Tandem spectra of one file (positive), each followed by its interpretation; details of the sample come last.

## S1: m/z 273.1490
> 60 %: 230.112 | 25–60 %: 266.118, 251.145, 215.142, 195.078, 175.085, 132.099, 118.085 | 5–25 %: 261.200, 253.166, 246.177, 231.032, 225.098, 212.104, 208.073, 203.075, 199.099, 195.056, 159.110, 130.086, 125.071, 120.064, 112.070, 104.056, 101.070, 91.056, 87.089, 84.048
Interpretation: Low-mass fragments fit 120.064 C4H10NO3+, 118.085 C5H12NO2+, 101.070 C4H9N2O+. No confident formula. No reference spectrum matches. tR 1.7 min.

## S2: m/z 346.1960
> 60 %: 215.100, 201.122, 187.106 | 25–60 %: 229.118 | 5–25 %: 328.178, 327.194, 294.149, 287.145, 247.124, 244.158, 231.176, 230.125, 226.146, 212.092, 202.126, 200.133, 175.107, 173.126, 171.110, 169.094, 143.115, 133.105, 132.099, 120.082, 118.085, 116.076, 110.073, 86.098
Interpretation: Likely formula C15H27N3O6 ([M+H]+, ion C15H28N3O6+). This scan alone may not settle the call. tR 2.2 min.
Assigned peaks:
229.118 = C10H17N2O4+ (C5H11NO2 lost)
215.100 = C9H15N2O4+ (C6H13NO2 lost)
212.092 = C10H14NO4+ (C5H14N2O2 lost)
201.122 = C9H17N2O3+ (C6H11NO3 lost)
187.106 = C8H15N2O3+ (C7H13NO3 lost)
175.107 = C7H15N2O3+ (C8H13NO3 lost)
120.082 = C8H10N+
118.085 = C5H12NO2+
86.098 = C5H12N+
Candidates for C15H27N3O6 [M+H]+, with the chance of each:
7% Val-Asp-Leu, CC(C)CC(NC(=O)C(CC(=O)O)NC(=O)C(N)C(C)C)C(=O)O
5% Val-Asp-Ile, CCC(C)C(NC(=O)C(CC(=O)O)NC(=O)C(N)C(C)C)C(=O)O
3% Asp-Val-Leu, CC(C)CC(NC(=O)C(NC(=O)C(N)CC(=O)O)C(C)C)C(=O)O
85% none of these

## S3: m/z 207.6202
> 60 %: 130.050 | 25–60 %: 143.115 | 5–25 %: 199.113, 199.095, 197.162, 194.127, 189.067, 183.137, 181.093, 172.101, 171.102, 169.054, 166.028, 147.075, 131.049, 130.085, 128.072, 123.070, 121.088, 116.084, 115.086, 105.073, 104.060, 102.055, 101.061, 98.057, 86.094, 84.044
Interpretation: No confident formula. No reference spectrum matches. tR 1.7 min.

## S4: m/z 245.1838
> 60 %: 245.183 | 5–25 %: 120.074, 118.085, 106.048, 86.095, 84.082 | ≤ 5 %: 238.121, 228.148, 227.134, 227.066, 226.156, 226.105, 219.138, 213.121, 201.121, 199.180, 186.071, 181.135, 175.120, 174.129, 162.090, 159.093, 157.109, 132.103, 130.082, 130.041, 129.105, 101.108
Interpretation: Likely formula C12H24N2O3 ([M+H]+, ion C12H25N2O3+). Class: Carboxylic acids and derivatives. This scan alone may not settle the call. tR 1.9 min.
Assigned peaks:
245.183 = C12H25N2O3+ precursor
201.121 = C9H17N2O3+ (C3H8 lost)
199.180 = C11H23N2O+ (CH2O2 lost)
181.135 = C10H17N2O+ (C2H8O2 lost)
174.129 = C12H16N+ (H9NO3 lost)
132.103 = C6H14NO2+ (C6H11NO lost)
118.085 = C5H12NO2+ (C7H13NO lost)
106.048 = C3H8NO3+ (C9H17N lost)
101.108 = C5H13N2+ (C7H12O3 lost)
86.095 = C5H12N+ (C7H13NO3 lost)
84.082 = C5H10N+ (C7H15NO3 lost)
Candidates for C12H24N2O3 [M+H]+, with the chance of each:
6% Leucylleucine, CC(C)CC(N)C(=O)NC(CC(C)C)C(=O)O
5% H-Leu-Ile-OH, CCC(C)C(NC(=O)C(N)CC(C)C)C(=O)O
89% none of these

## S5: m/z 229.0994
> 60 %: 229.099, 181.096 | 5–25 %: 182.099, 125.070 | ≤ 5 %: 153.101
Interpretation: Tentatively cyclo(methionylpropyl), CSCCC1NC(=O)C2CCCN2C1=O or a related isomer (C10H16N2O2S, [M+H]+). tR 2.1 min.
Assigned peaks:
229.099 = C10H17N2O2S+ precursor
181.096 = C9H13N2O2+ (CH4S lost)
125.070 = C6H9N2O+ (C4H8OS lost)
Candidates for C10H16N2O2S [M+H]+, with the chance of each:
59% cyclo(methionylpropyl), CSCCC1NC(=O)C2CCCN2C1=O
41% none of these

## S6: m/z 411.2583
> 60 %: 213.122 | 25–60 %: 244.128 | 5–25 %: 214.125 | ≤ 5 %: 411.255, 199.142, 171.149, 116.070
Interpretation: Likely CC(C)C(N)C(=O)NC(C(=O)N1CCCC1C(=O)N1CCCC1C(=O)O)C(C)C or a close isomer (C20H34N4O5, [M+H]+). Class: Polypeptides. tR 1.8 min.
Assigned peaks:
411.255 = C20H35N4O5+ precursor
244.128 = C10H18N3O4+ (C10H17NO lost)
213.122 = C10H17N2O3+ (C10H18N2O2 lost)
Candidates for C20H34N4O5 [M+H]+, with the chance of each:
74% CC(C)C(N)C(=O)NC(C(=O)N1CCCC1C(=O)N1CCCC1C(=O)O)C(C)C
26% none of these

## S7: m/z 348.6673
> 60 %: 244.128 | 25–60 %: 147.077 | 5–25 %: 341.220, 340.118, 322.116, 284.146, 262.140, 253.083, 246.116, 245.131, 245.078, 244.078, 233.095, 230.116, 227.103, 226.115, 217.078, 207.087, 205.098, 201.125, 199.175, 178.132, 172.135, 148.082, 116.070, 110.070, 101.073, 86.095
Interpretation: Low-mass fragments fit 116.070 C5H10NO2+, 101.073 C4H9N2O+, 86.095 C5H12N+. No confident formula. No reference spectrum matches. tR 1.6 min.

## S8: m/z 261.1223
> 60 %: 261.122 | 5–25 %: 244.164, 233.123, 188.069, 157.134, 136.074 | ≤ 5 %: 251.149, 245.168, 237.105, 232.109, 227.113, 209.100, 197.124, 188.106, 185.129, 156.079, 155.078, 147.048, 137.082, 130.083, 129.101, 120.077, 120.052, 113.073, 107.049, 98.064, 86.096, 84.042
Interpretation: Best ion formula, uncertain: C14H17N2O3+. tR 1.8 min.

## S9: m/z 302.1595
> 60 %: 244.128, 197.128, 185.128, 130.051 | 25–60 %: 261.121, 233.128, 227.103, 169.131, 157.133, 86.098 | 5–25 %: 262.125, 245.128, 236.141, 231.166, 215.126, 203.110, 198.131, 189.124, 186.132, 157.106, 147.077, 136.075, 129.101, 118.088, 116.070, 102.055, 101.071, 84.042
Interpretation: Low-mass fragments fit 118.088 C5H12NO2+, 116.070 C5H10NO2+, 102.055 C4H8NO2+, 101.071 C4H9N2O+, 86.098 C5H12N+. Possible markers: 86.098 (leucine or isoleucine immonium). No confident formula. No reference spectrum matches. tR 2.2 min.

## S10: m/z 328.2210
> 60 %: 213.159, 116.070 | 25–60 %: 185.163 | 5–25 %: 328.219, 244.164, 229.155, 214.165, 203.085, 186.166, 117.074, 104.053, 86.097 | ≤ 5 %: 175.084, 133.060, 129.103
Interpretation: Tentatively Ile-Val-Pro, CCC(C)C(N)C(=O)NC(C(=O)N1CCCC1C(=O)O)C(C)C or a related isomer (C16H29N3O4, [M+H]+). Class: Carboxylic acids and derivatives. tR 2.0 min.
Assigned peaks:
328.219 = C16H30N3O4+ precursor
244.164 = C11H22N3O3+ (C5H8O lost)
229.155 = C11H21N2O3+ (C5H9NO lost)
213.159 = C11H21N2O2+ (C5H9NO2 lost)
185.163 = C10H21N2O+ (C6H9NO3 lost)
116.070 = C5H10NO2+
86.097 = C5H12N+
Candidates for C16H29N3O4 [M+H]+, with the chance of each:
29% Val-Leu-Pro, CC(C)CC(NC(=O)C(N)C(C)C)C(=O)N1CCCC1C(=O)O
14% Val-Ile-Pro, CCC(C)C(NC(=O)C(N)C(C)C)C(=O)N1CCCC1C(=O)O
6% Ile-Val-Pro, CCC(C)C(N)C(=O)NC(C(=O)N1CCCC1C(=O)O)C(C)C
5% Leu-Val-Pro, CC(C)CC(N)C(=O)NC(C(=O)N1CCCC1C(=O)O)C(C)C
46% none of these

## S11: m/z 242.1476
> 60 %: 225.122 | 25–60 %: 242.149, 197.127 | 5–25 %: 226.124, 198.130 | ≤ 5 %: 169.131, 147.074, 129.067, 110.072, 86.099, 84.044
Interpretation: Likely CC(C)CC1NC(=O)C(CCC(N)=O)NC1=O or a close isomer (C11H19N3O3, [M+H]+). Class: Carboxylic acids and derivatives. tR 1.7 min.
Assigned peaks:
242.149 = C11H20N3O3+ precursor
225.122 = C11H17N2O3+ (NH3 lost)
197.127 = C10H17N2O2+ (CH3NO lost)
Candidates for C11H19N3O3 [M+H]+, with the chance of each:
71% CC(C)CC1NC(=O)C(CCC(N)=O)NC1=O
29% none of these

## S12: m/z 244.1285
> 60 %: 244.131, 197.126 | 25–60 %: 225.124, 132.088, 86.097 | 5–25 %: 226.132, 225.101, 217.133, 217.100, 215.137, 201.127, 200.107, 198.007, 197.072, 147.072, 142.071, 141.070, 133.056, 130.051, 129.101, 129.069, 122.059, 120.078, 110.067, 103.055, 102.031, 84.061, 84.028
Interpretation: Best ion formula, uncertain: C10H18N3O4+. tR 2.3 min.

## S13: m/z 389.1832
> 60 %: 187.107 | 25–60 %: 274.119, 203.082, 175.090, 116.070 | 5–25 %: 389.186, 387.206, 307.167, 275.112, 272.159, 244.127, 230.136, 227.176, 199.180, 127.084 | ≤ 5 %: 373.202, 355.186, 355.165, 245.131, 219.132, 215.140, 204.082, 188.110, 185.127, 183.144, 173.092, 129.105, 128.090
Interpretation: Likely formula C16H28N4O5S ([M+H]+, ion C16H29N4O5S+). Class: Polypeptides. tR 1.7 min.
Assigned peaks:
389.186 = C16H29N4O5S+ precursor
275.112 = C13H15N4O3+ (C3H14O2S lost)
272.159 = C12H22N3O4+ (C4H7NOS lost)
244.127 = C10H18N3O4+ (C6H11NOS lost)
230.136 = C11H20NO4+ (C5H9N3OS lost)
227.176 = C12H23N2O2+ (C4H6N2O3S lost)
219.132 = C9H19N2O4+ (C7H10N2OS lost)
199.180 = C11H23N2O+ (C5H6N2O4S lost)
187.107 = C8H15N2O3+
175.090 = C7H15N2OS+
116.070 = C5H10NO2+
Candidates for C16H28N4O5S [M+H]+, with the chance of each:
8% CSCCC(NC(=O)C(C)N)C(=O)NC(C)C(=O)N1CCCC1C(=O)O (in silico)
3% CSCCC(N)C(=O)NC(C)C(=O)NC(C)C(=O)N1CCCC1C(=O)O (in silico)
89% none of these

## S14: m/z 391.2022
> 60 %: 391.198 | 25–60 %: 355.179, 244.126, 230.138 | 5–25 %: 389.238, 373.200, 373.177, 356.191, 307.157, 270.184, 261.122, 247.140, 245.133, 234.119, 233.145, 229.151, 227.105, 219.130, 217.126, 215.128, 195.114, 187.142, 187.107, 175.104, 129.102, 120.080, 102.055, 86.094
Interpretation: Losses from the precursor: 2 H2O to 355.179, C6H10O5 to 229.151. Low-mass fragments fit 102.055 C4H8NO2+. No confident formula. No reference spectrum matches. tR 1.8 min.

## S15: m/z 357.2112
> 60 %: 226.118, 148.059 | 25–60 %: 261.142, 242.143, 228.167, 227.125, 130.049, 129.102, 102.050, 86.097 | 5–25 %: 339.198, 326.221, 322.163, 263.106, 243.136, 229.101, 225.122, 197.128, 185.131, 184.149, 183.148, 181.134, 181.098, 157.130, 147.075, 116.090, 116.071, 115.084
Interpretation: Likely formula C16H28N4O5 ([M+H]+, ion C16H29N4O5+). This scan alone may not settle the call. tR 2.2 min.
Assigned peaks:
261.142 = C11H21N2O5+ (C5H8N2 lost)
227.125 = C12H19O4+ (C4H10N4O lost)
226.118 = C10H16N3O3+ (C6H13NO2 lost)
225.122 = C11H17N2O3+ (C5H12N2O2 lost)
197.128 = C10H17N2O2+ (C6H12N2O3 lost)
185.131 = C14H17+ (C2H12N4O5 lost)
183.148 = C10H19N2O+ (C6H10N2O4 lost)
181.134 = C10H17N2O+ (C6H12N2O4 lost)
181.098 = C9H13N2O2+ (C7H16N2O3 lost)
147.075 = C5H11N2O3+
130.049 = C5H8NO3+
129.102 = C6H13N2O+
116.071 = C5H10NO2+
86.097 = C5H12N+
Candidates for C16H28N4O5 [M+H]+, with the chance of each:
14% Pro-Gln-Ile, CCC(C)C(NC(=O)C(CCC(N)=O)NC(=O)C1CCCN1)C(=O)O
86% none of these

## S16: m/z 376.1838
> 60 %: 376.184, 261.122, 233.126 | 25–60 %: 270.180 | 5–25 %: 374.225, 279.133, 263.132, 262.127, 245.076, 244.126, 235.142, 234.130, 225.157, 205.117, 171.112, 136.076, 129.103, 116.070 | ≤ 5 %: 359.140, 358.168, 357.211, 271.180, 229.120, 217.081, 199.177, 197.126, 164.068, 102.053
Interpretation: Tentatively Pro-Tyr-Pro, O=C(NC(Cc1ccc(O)cc1)C(=O)N1CCCC1C(=O)O)C1CCCN1 or a related isomer (C19H25N3O5, [M+H]+). tR 1.7 min.
Assigned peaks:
376.184 = C19H26N3O5+ precursor
279.133 = C14H19N2O4+ (C5H7NO lost)
271.180 = C17H23N2O+ (C2H3NO4 lost)
261.122 = C14H17N2O3+ (C5H9NO2 lost)
244.126 = C10H18N3O4+ (C9H8O lost)
235.142 = C13H19N2O2+ (C6H7NO3 lost)
233.126 = C13H17N2O2+ (C6H9NO3 lost)
225.157 = C12H21N2O2+ (C7H5NO3 lost)
217.081 = C8H13N2O5+ (C11H13N lost)
205.117 = C8H17N2O4+ (C11H9NO lost)
171.112 = C8H15N2O2+
136.076 = C8H10NO+
129.103 = C6H13N2O+
116.070 = C5H10NO2+
Candidates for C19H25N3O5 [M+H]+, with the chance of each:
69% Pro-Tyr-Pro, O=C(NC(Cc1ccc(O)cc1)C(=O)N1CCCC1C(=O)O)C1CCCN1
31% none of these

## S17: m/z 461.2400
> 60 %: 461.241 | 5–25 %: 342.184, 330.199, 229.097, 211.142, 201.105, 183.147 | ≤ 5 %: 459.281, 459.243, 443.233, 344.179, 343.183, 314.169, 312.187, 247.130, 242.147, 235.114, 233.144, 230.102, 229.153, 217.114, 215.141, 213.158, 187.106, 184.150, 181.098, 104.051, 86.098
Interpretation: Likely formula C20H36N4O6S ([M+H]+, ion C20H37N4O6S+). This scan alone may not settle the call. tR 2.2 min.
Assigned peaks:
461.241 = C20H37N4O6S+ precursor
443.233 = C20H35N4O5S+ (H2O lost)
242.147 = C11H20N3O3+
233.144 = C9H21N4OS+
229.153 = C11H21N2O3+
213.158 = C11H21N2O2+
201.105 = C9H17N2OS+
187.106 = C8H15N2O3+
183.147 = C10H19N2O+
181.098 = C9H13N2O2+
104.051 = C4H10NS+
86.098 = C5H12N+
Candidates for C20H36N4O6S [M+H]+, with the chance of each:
12% CSCCC(N)C(=O)N1CCCC1C(=O)NC(CC(C)C)C(=O)NC(C(=O)O)C(C)O (in silico)
5% CCC(C)C(NC(=O)C1CCCN1C(=O)C(N)CCSC)C(=O)NC(C(=O)O)C(C)O (in silico)
83% none of these

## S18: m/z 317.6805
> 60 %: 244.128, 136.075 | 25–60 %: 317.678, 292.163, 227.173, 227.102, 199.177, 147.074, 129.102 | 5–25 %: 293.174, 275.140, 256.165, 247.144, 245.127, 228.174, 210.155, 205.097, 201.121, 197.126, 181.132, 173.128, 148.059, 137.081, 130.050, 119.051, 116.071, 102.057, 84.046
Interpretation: Low-mass fragments fit 116.071 C5H10NO2+, 102.057 C4H8NO2+. No confident formula. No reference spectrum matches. tR 1.8 min.

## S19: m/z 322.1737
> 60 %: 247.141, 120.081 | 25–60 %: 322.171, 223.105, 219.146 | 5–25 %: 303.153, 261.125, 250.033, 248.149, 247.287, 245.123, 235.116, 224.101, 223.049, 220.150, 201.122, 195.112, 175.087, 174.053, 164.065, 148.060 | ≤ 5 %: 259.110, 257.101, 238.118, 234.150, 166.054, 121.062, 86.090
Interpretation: Losses from the precursor: C2H5NO2 to 247.141. Ranked ion formulas (unconfirmed): C16H24N3O4+ (score 0.08, explains 77%). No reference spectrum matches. tR 1.7 min.

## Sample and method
Organism or sample type: Staphylococcus warneri
Acquired on: maXis
Setting: healthy human skin isolate
Extract: methanol
Medium: Tryptic Soy Broth
Material: bacterial culture supernatant extract
Data set: Staphylococcus healthy skin isolates
Accession: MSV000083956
